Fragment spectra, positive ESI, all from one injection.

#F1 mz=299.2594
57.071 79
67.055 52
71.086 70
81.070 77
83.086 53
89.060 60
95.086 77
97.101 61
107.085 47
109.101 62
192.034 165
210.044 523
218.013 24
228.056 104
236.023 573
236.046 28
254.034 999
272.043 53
Likely formula C18H34O3 ([M+H]+, ion C18H35O3+). Some main peaks are unassigned, so the spectrum may be mixed. tR 3.0 min.

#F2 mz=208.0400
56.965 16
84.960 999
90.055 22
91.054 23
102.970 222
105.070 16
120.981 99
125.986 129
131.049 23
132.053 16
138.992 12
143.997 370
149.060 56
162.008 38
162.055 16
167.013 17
Reads as calcium adduct ion (CaC7H10N3O2+). Estimated probability 0.80. tR 3.0 min.

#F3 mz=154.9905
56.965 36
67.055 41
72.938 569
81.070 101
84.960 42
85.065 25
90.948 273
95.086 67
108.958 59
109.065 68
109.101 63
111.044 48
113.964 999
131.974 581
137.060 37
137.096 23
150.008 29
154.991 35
Reads as inorganic or metal-containing ion. Estimated probability 0.80. tR 3.0 min.

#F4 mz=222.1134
58.066 140 C3H8N+
86.060 44 C4H8NO+
91.054 75 C7H7+
105.034 999 C7H5O+
106.037 125
119.049 121 C8H7O+
119.086 39
131.049 101 C9H7O+ (loss of C3H9NO2)
135.044 39
147.080 50 C10H11O+ (loss of C2H5NO2)
163.039 42 C9H7O3+ (loss of C3H9N)
163.076 124 C10H11O2+ (loss of C2H5NO)
176.982 68
178.123 144 C11H16NO+ (loss of CO2)
180.066 67 C9H10NO3+ (loss of C3H6)
181.072 200
199.997 50
222.112 292 precursor
Ion formula C12H16NO3+; adduct and structure open. A better scan would help confirm this. Estimated probability 0.93. tR 3.0 min.
Ranked candidates for C12H16NO3 [M]+: C[N+](C)(C)CC(=O)c1ccc(C(=O)O)cc1 (in silico) 0.08; C[N+](C)(C)C(C(=O)O)C(=O)c1ccccc1 (in silico) 0.05; none of these 0.87

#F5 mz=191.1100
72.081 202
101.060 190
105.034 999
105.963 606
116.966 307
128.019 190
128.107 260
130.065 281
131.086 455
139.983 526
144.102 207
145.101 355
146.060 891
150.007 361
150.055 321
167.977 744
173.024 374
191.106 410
By mass alone: 128.107 C7H14NO+, 101.060 C5H9O2+. tR 3.0 min.

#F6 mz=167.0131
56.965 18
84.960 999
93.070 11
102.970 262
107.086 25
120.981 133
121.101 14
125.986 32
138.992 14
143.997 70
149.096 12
Reads as inorganic or metal-containing ion. Estimated probability 0.80. tR 3.1 min.

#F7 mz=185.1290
81.070 16
83.086 49 C6H11+
84.960 302
98.060 68 C5H8NO+ (loss of C4H9NO)
100.076 67 C5H10NO+ (loss of C4H7NO)
102.970 68
109.029 16
109.065 30
117.980 20
120.981 38
125.108 250 C7H13N2+ (loss of C2H4O2)
125.987 16
126.092 999 C7H12NO+ (loss of C2H5NO)
127.095 21
143.118 142 C7H15N2O+ (loss of C2H2O)
143.997 50
162.008 46
185.129 194 precursor
Likely formula C9H16N2O2 ([M+H]+, ion C9H17N2O2+). Estimated probability 0.87. tR 3.1 min.
Ranked candidates for C9H16N2O2 [M+H]+: N-[3-(2-oxopyrrolidin-1-yl)propyl]acetamide, CC(=O)NCCCN1CCCC1=O 0.51; none of these 0.49

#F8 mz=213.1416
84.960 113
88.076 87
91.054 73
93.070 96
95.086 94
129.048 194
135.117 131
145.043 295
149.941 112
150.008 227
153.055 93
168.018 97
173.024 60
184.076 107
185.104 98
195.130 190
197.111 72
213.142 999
Neutral losses: H2O to 195.130. By mass alone: 135.117 C10H15+, 95.086 C7H11+, 93.070 C7H9+. tR 3.1 min.

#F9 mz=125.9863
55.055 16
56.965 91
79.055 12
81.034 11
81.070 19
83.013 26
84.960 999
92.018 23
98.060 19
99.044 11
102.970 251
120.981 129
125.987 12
Reads as calcium adduct ion (CaC3H4NO2+). Estimated probability 0.65. tR 3.1 min.

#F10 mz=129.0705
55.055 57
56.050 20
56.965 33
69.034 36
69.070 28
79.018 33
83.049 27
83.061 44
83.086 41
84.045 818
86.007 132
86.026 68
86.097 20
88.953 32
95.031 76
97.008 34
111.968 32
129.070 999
Tentative composition C10H9+. tR 3.1 min.

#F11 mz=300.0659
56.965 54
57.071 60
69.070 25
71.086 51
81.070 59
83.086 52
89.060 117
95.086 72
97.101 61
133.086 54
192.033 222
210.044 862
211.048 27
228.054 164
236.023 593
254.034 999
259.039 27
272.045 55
By mass alone: 97.101 C7H13+, 95.086 C7H11+, 89.060 C4H9O2+, 83.086 C6H11+, 81.070 C6H9+, 71.086 C5H11+, 57.071 C4H9+. tR 3.1 min.

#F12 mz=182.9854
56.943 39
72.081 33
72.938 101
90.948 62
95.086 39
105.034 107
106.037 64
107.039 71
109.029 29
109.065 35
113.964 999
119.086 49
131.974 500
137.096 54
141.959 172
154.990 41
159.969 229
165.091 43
Reads as iron adduct ion (FeC5H7N2O2+). A better scan would help confirm this. Estimated probability 0.86. tR 3.1 min.

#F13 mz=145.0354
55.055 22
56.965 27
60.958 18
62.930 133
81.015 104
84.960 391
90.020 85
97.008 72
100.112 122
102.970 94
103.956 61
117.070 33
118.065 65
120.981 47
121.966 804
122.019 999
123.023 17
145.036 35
Unknown. tR 3.1 min.

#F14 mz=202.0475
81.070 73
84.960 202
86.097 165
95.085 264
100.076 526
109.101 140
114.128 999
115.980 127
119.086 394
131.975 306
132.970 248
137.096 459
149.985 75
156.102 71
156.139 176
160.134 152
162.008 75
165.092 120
Not annotated. tR 3.1 min.

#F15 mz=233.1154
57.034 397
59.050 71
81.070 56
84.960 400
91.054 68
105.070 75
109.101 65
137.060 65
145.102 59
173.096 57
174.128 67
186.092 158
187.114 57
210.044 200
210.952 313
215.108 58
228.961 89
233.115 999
Tentative composition C12H18NaO3+. A better scan would help confirm this. tR 3.1 min.

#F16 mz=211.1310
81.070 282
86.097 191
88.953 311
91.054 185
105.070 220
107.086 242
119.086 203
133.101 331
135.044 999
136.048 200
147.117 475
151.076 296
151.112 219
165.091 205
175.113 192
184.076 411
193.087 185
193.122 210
By mass alone: 86.097 C5H12N+. tR 3.1 min.

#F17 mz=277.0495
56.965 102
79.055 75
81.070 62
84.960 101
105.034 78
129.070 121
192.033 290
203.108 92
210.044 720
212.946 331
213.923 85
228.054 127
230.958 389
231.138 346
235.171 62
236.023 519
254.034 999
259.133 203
Tentative composition C17H9O4+. Possibly formed in the source. Some main peaks are unassigned, so the spectrum may be mixed. tR 3.1 min.

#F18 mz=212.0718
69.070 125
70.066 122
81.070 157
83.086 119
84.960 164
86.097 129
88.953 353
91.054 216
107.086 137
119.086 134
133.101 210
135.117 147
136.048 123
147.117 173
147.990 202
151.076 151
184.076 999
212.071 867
Neutral losses: CO to 184.076. By mass alone: 133.101 C10H13+, 91.054 C7H7+, 70.066 C4H8N+. Commonly read as 91.054 (benzyl or tropylium), though other structures fit. tR 3.2 min.

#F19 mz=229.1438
81.070 294 C6H9+
91.054 203 C7H7+
95.086 122 C7H11+
105.070 152 C8H9+
107.086 137 C8H11+
119.086 192 C9H11+
121.101 146 C9H13+
123.117 208 C9H15+
125.107 181
126.092 341
133.101 159 C10H13+ (loss of C2H8O4)
147.117 999 C11H15+ (loss of CH6O4)
157.101 160 C12H13+ (loss of H8O4)
165.128 479 C11H17O+ (loss of CH2O2 + H2O)
175.112 302 C12H15O+ (loss of 3 H2O)
185.129 588
193.123 169 C12H17O2+ (loss of 2 H2O)
229.143 803 precursor
Tentatively the lipid FA 12:2;O2 (C12H20O4, [M+H]+). Estimated probability 0.53. tR 3.2 min.

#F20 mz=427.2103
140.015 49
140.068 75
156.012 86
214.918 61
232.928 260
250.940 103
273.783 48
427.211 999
Tentative composition C20H36KO7+. This ion alone may not settle the call. tR 3.2 min.

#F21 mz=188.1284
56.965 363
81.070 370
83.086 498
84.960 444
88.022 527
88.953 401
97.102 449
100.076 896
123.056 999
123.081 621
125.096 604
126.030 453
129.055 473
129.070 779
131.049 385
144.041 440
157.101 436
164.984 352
Tentative composition C9H18NO3+. Some main peaks are unassigned, so the spectrum may be mixed. tR 3.2 min.

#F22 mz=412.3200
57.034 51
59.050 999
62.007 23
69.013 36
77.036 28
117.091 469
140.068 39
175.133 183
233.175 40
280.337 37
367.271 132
By mass alone: 59.050 C3H7O+, 57.034 C3H5O+. tR 3.2 min.

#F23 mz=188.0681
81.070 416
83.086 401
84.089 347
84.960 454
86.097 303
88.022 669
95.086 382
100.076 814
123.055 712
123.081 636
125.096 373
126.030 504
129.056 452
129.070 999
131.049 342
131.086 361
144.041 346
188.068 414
Tentative composition C9H11NNaO2+. Some main peaks are unassigned, so the spectrum may be mixed. tR 3.2 min.

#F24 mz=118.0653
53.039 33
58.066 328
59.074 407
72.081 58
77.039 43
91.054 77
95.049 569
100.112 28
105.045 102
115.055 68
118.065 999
Ion formula C8H8N+; adduct and structure open. tR 3.2 min.

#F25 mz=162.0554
84.960 121
91.055 32
102.970 23
105.034 999 C7H5O+ (loss of C2H3NO)
106.037 39
116.966 40
117.070 21
118.065 200 C8H8N+ (loss of CO2)
119.031 25
129.070 33
131.086 23
134.060 71 C8H8NO+ (loss of CO)
135.080 18
139.982 114
140.030 29
143.086 22
144.045 63 C9H6NO+ (loss of H2O)
162.055 472 precursor
Tentative composition C9H8NO2+. A better scan would help confirm this. Estimated probability 0.88. tR 3.3 min.
Ranked candidates: Hippuric acid, O=C(O)CNC(=O)c1ccccc1 as [M+H-H2O]+ 0.24; 2-phenyloxazol-5(4H)-one, O=C1CN=C(c2ccccc2)O1 as [M+H]+ 0.03; none of these 0.73

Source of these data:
Mass spectrometer: Q Exactive
Sample: run type: blank; method: C18 positive ESI, Q Exactive
Data set: Amerindians UrbanizationGradient
Repository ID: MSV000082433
